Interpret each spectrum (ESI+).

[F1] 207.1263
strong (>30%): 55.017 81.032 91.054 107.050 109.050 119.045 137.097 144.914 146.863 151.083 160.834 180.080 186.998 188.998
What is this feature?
Fragments with one fitting formula: 137.097 C9H13O+. RT 447 s.

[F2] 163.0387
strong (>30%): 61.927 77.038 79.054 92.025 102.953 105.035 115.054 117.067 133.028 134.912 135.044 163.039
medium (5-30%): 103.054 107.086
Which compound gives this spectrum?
C9H7O3+; most likely C9H6O3 as [M+H]+. No structure assigned. RT 428 s.

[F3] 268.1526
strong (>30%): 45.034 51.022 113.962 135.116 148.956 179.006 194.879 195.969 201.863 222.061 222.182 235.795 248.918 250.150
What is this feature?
Fragments with one fitting formula: 51.022 C4H3+, 45.034 C2H5O+. RT 449 s.

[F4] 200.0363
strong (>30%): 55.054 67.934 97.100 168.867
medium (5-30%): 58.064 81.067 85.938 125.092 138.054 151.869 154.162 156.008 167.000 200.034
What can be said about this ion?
Tentative composition C8H10NO3S+. This spectrum alone may not be enough to confirm it. Much of the strong signal is not assigned to this ion. RT 430 s.

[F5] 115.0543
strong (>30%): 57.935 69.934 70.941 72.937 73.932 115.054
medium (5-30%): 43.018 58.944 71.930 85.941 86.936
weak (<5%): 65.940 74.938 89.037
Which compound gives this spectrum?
Tentative composition C9H7+. May be an in-source fragment. Much of the strong signal is not assigned to this ion. RT 429 s.

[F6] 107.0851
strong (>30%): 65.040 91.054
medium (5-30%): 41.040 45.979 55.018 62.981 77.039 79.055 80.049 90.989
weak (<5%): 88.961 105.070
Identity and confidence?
Tentative composition C8H11+. This spectrum alone may not be enough to confirm it. (p = 0.80). RT 433 s.
Peaks:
- 91.054 C7H7+ (CH4 lost)
- 79.055 C6H7+ (C2H4 lost)
- 77.039 C6H5+ (C2H6 lost)

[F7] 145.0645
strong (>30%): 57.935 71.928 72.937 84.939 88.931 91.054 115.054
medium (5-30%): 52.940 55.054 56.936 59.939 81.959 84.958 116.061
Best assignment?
C10H9O+; most likely C10H8O as [M+H]+. No structure assigned. Much of the strong signal is not assigned to this ion. RT 431 s.

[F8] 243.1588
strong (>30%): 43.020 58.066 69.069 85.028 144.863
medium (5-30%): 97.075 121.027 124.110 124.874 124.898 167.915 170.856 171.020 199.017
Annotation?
Fragments with one fitting formula: 85.028 C4H5O2+, 69.069 C5H9+, 58.066 C3H8N+. RT 453 s.

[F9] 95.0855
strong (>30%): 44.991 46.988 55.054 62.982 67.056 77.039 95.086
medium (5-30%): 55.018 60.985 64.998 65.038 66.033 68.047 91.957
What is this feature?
Tentative composition C7H11+. This spectrum alone may not be enough to confirm it. Much of the strong signal is not assigned to this ion. RT 427 s.

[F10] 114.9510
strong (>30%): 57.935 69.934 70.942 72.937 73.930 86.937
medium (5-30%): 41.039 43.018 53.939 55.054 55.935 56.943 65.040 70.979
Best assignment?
Likely inorganic or metal-containing ion. (p = 0.80). RT 459 s.

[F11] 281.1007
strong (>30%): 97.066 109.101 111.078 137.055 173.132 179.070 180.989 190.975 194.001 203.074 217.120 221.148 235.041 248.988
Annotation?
Fragments with one fitting formula: 109.101 C8H13+, 97.066 C6H9O+. RT 451 s.

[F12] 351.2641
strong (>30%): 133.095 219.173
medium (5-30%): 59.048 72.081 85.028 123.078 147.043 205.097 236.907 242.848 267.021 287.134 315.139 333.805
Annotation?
Tentative composition C20H35N2O3+. (p = 0.50). RT 437 s.
Peaks:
- 219.173 C15H23O+
- 147.043 C9H7O2+
- 85.028 C4H5O2+
- 72.081 C4H10N+
- 59.048 C3H7O+

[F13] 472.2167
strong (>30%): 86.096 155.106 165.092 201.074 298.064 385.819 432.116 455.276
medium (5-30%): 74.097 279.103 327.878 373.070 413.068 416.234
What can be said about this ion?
Fragments with one fitting formula: 86.096 C5H12N+, 74.097 C4H12N+. Often a marker: 86.096 (leucine or isoleucine immonium); isomers are possible. RT 454 s.

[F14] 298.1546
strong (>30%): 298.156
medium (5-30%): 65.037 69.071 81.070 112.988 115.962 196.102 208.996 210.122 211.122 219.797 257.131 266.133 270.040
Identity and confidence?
Tentative composition C17H20N3O2+. RT 444 s.

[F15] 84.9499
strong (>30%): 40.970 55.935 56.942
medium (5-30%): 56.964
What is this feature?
Likely inorganic or metal-containing ion. (p = 0.80). RT 432 s.

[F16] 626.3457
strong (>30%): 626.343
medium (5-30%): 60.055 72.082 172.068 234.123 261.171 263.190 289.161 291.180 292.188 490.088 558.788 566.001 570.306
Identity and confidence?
Fragments with one fitting formula: 72.082 C4H10N+. RT 435 s.

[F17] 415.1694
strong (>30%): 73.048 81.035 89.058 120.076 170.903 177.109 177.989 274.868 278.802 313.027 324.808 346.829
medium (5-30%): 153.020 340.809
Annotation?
Unassigned. RT 440 s.

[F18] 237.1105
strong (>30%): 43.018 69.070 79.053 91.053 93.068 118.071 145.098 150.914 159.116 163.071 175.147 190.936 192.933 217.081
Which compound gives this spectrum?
Tentative composition C11H18NaO4+. This spectrum alone may not be enough to confirm it. Much of the strong signal is not assigned to this ion. RT 460 s.

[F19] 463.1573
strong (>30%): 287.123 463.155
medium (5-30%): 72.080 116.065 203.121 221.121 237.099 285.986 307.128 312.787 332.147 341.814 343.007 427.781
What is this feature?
Tentative composition C21H28NaO10+. RT 429 s.

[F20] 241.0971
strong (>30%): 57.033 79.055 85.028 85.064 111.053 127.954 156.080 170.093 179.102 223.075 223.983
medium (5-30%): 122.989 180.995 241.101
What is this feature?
Tentative composition C14H13N2O2+. Much of the strong signal is not assigned to this ion. RT 436 s.

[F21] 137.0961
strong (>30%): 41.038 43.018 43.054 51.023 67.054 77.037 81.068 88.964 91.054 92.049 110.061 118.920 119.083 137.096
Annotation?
C9H13O+; most likely C9H12O as [M+H]+. No structure assigned. RT 426 s.

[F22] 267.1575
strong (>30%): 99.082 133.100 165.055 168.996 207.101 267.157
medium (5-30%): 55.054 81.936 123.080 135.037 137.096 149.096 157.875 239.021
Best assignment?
Tentative composition C15H23O4+. This spectrum alone may not be enough to confirm it. RT 450 s.

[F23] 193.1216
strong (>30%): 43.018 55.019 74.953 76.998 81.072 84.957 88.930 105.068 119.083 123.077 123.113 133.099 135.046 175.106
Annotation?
Tentative composition C12H17O2+. Much of the strong signal is not assigned to this ion. RT 433 s.

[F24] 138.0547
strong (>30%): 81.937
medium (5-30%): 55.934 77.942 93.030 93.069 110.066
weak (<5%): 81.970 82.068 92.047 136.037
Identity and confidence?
Tentative composition C7H8NO2+. Much of the strong signal is not assigned to this ion. RT 431 s.

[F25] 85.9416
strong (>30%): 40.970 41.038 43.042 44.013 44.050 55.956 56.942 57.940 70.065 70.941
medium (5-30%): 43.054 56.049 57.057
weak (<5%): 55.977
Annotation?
Unassigned. RT 425 s.

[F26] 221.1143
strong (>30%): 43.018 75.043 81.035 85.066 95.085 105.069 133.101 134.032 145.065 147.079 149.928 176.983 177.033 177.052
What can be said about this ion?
Fragments with one fitting formula: 95.085 C7H11+, 85.066 C5H9O+, 43.018 C2H3O+. RT 450 s.

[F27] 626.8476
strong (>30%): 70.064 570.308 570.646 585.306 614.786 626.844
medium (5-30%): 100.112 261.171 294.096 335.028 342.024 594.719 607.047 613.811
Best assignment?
Fragments with one fitting formula: 100.112 C6H14N+, 70.064 C4H8N+. Often a marker: 70.064 (proline immonium); isomers are possible. RT 437 s.

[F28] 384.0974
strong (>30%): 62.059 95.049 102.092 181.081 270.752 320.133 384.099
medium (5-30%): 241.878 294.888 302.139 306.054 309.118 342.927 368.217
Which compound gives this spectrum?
Fragments with one fitting formula: 102.092 C5H12NO+, 62.059 C2H8NO+. RT 444 s.

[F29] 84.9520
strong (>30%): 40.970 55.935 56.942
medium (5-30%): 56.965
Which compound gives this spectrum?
Likely inorganic or metal-containing ion. (p = 0.80). RT 455 s.

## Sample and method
Source: Homo sapiens
Mass spectrometer: 6545 Q-TOF LC/MS
This injection: dose: 5 uL injection; method: reversed-phase LC
Study: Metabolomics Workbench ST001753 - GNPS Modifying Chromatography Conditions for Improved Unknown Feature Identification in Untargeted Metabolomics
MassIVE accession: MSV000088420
